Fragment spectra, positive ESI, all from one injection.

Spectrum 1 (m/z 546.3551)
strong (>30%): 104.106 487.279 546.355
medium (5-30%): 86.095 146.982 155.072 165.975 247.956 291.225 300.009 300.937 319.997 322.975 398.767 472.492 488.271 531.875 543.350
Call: A weak lead: LPC 18:0, C26H54NO7P, [M+Na]+. Estimated probability 0.65. Retention 9.3 min.
Peak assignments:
  86.095 C5H12N+
  104.106 C5H14NO+
  146.982 C2H5NaO4P+
  487.279 C23H45NaO7P+ loss of C3H9N
  488.271 C22H44NNaO7P+ loss of C4H10
  546.355 C26H54NNaO7P+ precursor

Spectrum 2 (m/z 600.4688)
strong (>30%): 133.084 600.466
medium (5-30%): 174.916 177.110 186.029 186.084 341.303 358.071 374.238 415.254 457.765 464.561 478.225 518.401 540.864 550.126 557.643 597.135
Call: The ion is C30H66NO10+. Much of the strong signal is not assigned to this ion. Retention 9.4 min.

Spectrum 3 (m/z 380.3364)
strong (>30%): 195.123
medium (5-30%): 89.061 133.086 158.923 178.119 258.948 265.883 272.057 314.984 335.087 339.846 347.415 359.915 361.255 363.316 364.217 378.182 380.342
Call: [M+NH4]+ of C20H42O5; a weak lead is 3,6,9,12-Tetraoxatetracosan-1-ol, CCCCCCCCCCCCOCCOCCOCCOCCO or something close to it. Estimated probability 0.60. Retention 9.4 min.
Peak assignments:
  195.123 C8H19O5+ loss of C12H27N
Candidates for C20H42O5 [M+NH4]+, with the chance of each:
  3,6,9,12-Tetraoxatetracosan-1-ol, CCCCCCCCCCCCOCCOCCOCCOCCO, p=60%
  none of these, p=40%

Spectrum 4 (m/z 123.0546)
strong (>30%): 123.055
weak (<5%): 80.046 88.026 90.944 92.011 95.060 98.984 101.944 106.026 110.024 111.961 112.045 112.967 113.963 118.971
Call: Ion formula probably C6H7N2O+. Retention 9.8 min.

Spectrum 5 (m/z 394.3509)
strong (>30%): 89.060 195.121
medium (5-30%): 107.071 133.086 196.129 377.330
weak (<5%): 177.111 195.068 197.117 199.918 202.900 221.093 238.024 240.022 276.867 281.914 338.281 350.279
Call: C21H48NO5+; most likely C21H44O5 as [M+NH4]+. No structure assigned. A better scan would help confirm this. Estimated probability 0.88. Retention 9.9 min.
Peak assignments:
  195.121 C8H19O5+ loss of C13H29N
Candidates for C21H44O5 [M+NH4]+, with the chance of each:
  2-[2-[2-(2-tridecoxyethoxy)ethoxy]ethoxy]ethanol, CCCCCCCCCCCCCOCCOCCOCCOCCO, p=23%
  2-[2-[2-[2-(11-methyldodecoxy)ethoxy]ethoxy]ethoxy]ethanol, CC(C)CCCCCCCCCCOCCOCCOCCOCCO, p=3%
  none of these, p=74%

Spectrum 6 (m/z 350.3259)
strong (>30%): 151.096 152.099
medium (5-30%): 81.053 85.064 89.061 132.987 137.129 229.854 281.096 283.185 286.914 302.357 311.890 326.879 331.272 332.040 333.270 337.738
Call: C19H44NO4+; most likely C19H40O4 as [M+NH4]+. No structure assigned. Much of the strong signal is not assigned to this ion. Retention 9.9 min.

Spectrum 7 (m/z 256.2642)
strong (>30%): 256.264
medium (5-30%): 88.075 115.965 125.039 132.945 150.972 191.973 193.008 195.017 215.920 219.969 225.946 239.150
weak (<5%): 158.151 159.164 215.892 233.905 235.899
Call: Ion formula probably C16H34NO+. A better scan would help confirm this. Retention 10.1 min.

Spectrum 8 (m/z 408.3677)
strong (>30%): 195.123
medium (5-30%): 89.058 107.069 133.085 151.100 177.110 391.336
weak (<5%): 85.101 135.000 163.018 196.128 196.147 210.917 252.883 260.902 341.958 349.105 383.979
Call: Ion formula probably C22H50NO5+. The call may need more than this one scan. Estimated probability 0.64. Retention 10.4 min.
Peak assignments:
  195.123 C8H19O5+
Candidates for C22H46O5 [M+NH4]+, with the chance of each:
  2-[2-[2-(2-tetradecoxyethoxy)ethoxy]ethoxy]ethanol, CCCCCCCCCCCCCCOCCOCCOCCOCCO, p=24%
  none of these, p=76%

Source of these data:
Mass spectrometer: maXis
Run details: run type: pooled QC
Dataset: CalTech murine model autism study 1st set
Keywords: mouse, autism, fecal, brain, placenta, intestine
